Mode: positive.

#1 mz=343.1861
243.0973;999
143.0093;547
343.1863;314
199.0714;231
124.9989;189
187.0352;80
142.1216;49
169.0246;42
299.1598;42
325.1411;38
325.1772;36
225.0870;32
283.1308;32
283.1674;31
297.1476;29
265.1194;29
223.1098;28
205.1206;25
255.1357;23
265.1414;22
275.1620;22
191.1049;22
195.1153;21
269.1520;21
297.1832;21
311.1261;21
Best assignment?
[M+H]+ of C14H31O7P; a weak lead is bis(2-butoxyethyl) 2-hydroxyethyl phosphate, CCCCOCCOP(=O)(OCCO)OCCOCCCC or something close to it. Class: Organic phosphoric acids and derivatives. tR 435 s.
Chance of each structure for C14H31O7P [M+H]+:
  bis(2-butoxyethyl) 2-hydroxyethyl phosphate, CCCCOCCOP(=O)(OCCO)OCCOCCCC: 16%
  none of these: 84%

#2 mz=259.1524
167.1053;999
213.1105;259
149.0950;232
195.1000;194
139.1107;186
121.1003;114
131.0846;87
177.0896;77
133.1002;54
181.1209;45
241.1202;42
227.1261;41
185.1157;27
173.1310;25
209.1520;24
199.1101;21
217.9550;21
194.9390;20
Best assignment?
[M+H]+ of C13H22O5; a weak lead is dimethyl 4-oxoundecanedioate, COC(=O)CCCCCCC(=O)CCC(=O)OC or something close to it. tR 429 s.
Chance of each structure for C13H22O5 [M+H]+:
  dimethyl 4-oxoundecanedioate, COC(=O)CCCCCCC(=O)CCC(=O)OC: 14%
  none of these: 86%

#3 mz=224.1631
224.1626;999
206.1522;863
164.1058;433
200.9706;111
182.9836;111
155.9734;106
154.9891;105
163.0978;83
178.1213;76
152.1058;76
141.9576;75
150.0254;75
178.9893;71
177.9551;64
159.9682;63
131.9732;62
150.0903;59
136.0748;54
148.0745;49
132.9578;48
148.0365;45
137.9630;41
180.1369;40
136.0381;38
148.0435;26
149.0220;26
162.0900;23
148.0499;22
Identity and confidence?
Ion C13H22NO2+, likely [M+H]+ of C13H21NO2; structure open. tR 434 s.

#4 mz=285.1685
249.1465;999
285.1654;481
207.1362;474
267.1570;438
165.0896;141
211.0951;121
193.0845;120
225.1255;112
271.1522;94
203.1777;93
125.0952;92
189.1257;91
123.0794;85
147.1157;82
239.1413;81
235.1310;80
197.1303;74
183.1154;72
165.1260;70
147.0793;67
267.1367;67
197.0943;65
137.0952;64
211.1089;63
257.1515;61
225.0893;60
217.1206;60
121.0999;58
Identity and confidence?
Ion C15H25O5+, likely [M+H]+ of C15H24O5; structure open. tR 432 s.

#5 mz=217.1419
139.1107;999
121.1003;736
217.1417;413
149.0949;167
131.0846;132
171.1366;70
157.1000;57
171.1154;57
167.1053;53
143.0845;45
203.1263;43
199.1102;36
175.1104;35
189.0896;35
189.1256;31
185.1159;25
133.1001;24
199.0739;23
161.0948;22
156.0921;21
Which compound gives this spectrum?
Tentatively 10-Methoxy-10-oxodecanoic acid, COC(=O)CCCCCCCCC(=O)O (C11H20O4, [M+H]+). tR 423 s.
Chance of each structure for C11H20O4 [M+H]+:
  10-Methoxy-10-oxodecanoic acid, COC(=O)CCCCCCCCC(=O)O: 56%
  Undecanedioic acid, O=C(O)CCCCCCCCCC(=O)O: 5%
  none of these: 39%

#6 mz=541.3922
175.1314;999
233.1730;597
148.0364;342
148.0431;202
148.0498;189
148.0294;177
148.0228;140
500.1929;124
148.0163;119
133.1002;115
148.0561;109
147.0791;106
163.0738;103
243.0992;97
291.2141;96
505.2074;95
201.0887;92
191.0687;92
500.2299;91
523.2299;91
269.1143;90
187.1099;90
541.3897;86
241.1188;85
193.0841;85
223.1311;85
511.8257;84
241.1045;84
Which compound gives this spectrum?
Tentatively PPG (9), CC(O)COC(C)COC(C)COC(C)COC(C)COC(C)COC(C)COC(C)COC(C)CO (C27H56O10, [M+H]+). This scan alone may not settle the call. tR 446 s.
Chance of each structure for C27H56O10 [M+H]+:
  PPG (9), CC(O)COC(C)COC(C)COC(C)COC(C)COC(C)COC(C)COC(C)COC(C)CO: 56%
  none of these: 44%

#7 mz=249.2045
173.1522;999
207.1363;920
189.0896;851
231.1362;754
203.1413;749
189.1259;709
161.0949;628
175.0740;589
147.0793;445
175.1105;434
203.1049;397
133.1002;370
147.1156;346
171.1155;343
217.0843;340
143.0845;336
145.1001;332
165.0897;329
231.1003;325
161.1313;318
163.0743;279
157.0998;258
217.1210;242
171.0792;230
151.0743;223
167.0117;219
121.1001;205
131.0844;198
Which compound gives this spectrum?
Best ion formula, uncertain: C13H29O4+. The call may need more than this one scan. Some main peaks are unassigned, so the spectrum may be mixed. tR 428 s.

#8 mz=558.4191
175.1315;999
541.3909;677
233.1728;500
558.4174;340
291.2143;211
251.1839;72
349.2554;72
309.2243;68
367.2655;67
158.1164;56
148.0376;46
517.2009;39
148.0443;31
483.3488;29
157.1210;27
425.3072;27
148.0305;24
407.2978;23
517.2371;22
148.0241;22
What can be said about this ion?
[M+NH4]+ of C27H56O10; a weak lead is PPG (9), CC(O)COC(C)COC(C)COC(C)COC(C)COC(C)COC(C)COC(C)COC(C)CO or something close to it. tR 439 s.
Chance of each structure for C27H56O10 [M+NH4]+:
  PPG (9), CC(O)COC(C)COC(C)COC(C)COC(C)COC(C)COC(C)COC(C)COC(C)CO: 18%
  none of these: 82%

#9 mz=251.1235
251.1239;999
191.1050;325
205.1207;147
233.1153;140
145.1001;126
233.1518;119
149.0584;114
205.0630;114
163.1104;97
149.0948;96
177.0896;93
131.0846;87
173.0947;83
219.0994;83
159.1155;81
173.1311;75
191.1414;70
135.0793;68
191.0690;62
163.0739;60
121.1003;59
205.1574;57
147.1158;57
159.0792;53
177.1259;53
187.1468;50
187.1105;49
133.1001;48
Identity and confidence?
Ion C12H20NaO4+, likely [M+Na]+ of C12H20O4; structure open. This scan alone may not settle the call. tR 418 s.

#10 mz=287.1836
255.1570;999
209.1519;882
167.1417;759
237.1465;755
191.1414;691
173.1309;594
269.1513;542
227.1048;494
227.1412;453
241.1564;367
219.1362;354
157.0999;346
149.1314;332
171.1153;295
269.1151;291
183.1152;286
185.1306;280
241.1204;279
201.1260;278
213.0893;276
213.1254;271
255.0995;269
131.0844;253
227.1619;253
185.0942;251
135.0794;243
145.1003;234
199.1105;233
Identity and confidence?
Ion C15H27O5+, likely [M+H]+ of C15H26O5; structure open. tR 443 s.

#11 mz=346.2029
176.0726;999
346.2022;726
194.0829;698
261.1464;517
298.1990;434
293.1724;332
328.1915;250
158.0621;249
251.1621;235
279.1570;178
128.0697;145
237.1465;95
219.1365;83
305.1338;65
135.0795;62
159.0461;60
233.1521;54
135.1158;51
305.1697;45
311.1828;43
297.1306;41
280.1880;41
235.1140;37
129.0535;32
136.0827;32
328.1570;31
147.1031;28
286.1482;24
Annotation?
Best ion formula, uncertain: C17H32NO4S+. This scan alone may not settle the call. tR 422 s.

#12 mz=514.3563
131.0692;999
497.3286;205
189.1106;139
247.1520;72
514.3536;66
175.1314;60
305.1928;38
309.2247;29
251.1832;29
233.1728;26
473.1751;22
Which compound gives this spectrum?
Best ion formula, uncertain: C24H52NO10+. tR 416 s.
Chance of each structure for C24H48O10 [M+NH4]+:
  CC(O)COC(C)COC(C)COC(C)COC(C)COC(C)COC(C)COC(C)C(=O)O (in silico): 12%
  none of these: 88%

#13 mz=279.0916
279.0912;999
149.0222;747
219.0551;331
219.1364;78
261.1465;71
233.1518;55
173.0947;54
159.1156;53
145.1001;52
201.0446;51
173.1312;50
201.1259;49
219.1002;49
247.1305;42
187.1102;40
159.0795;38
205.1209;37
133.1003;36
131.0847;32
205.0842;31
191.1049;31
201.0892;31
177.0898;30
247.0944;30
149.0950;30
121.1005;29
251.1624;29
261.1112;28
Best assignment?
Best ion formula, uncertain: C18H16OP+. The call may need more than this one scan. tR 435 s.

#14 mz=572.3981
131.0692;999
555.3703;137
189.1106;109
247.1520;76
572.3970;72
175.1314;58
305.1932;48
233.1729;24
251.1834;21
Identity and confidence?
Ion C27H58NO11+, likely [M+NH4]+ of C27H54O11; structure open. tR 447 s.
Chance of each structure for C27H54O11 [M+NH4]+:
  CC(O)COC(C)COC(C)COC(C)COC(C)COC(C)COC(C)COC(C)COC(C)C(=O)O (in silico): 11%
  CC(O)COC(C)COC(C)COC(C)COC(C)COC(C)COC(C)COC(C)COCCC(=O)O: 5%
  CC(O)COC(C)COC(C)COC(C)C(=O)OC(C)COC(C)COC(C)COC(C)COC(C)CO: 3%
  none of these: 81%

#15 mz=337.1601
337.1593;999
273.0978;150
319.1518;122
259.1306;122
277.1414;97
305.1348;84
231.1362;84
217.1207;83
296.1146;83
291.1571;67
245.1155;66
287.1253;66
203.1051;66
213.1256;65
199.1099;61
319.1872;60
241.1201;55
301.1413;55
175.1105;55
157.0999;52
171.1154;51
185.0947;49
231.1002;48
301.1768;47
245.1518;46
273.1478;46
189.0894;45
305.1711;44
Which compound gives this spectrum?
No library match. Formula: undetermined. By mass alone: 171.1154 C13H15+, 157.0999 C12H13+. tR 419 s.

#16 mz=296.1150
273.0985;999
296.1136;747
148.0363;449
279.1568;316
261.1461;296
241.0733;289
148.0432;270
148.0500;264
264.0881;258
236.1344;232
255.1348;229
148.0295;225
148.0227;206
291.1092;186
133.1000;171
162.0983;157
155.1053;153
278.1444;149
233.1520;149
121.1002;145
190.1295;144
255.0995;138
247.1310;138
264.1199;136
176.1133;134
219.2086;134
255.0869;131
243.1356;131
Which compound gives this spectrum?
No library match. Formula: undetermined. Mass differences fit CH4O to 264.0881. By mass alone: 155.1053 C9H15O2+, 133.1000 C10H13+, 121.1002 C9H13+. tR 424 s.

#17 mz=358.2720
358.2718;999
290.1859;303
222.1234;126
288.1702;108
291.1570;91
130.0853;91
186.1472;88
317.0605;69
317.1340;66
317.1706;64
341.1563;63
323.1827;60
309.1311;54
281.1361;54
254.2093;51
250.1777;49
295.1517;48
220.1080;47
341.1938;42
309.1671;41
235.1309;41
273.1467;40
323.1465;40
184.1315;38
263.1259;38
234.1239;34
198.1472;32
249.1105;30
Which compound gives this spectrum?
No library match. Formula: undetermined. By mass alone: 130.0853 C6H12NO2+. tR 423 s.

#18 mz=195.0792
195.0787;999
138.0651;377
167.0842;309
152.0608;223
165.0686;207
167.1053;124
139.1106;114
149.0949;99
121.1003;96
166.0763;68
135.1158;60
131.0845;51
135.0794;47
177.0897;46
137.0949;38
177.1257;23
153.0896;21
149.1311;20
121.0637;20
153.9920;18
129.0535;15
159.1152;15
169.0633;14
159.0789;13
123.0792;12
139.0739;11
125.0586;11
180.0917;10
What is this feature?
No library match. Formula: undetermined. Mass differences fit CO to 167.0842, CH2O to 165.0686. By mass alone: 131.0845 C10H11+, 121.1003 C9H13+. tR 427 s.

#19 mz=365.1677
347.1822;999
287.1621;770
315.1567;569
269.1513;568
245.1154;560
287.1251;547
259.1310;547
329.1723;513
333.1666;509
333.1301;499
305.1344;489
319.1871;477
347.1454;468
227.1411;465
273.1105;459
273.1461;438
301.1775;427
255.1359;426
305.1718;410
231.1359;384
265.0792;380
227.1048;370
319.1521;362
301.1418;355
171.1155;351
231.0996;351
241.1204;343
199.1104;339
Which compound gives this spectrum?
Ion formula C14H31NaO7P+; adduct and structure open. This ion alone may not settle the call. tR 438 s.

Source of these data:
Listed for the study as a whole: Synechococcus, environmental samples
Acquired on: Orbitrap Fusion
Study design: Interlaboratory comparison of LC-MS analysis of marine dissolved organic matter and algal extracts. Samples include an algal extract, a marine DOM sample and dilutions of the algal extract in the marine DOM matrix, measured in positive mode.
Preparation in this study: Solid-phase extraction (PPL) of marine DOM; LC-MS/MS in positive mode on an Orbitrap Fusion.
This injection: method: positive mode MS2, Orbitrap Fusion; material: marine DOM (PPL extract)
Data set: DOM Interlab-LCMS 2021 - lab20
Keywords: DOM, Inter-Lab study
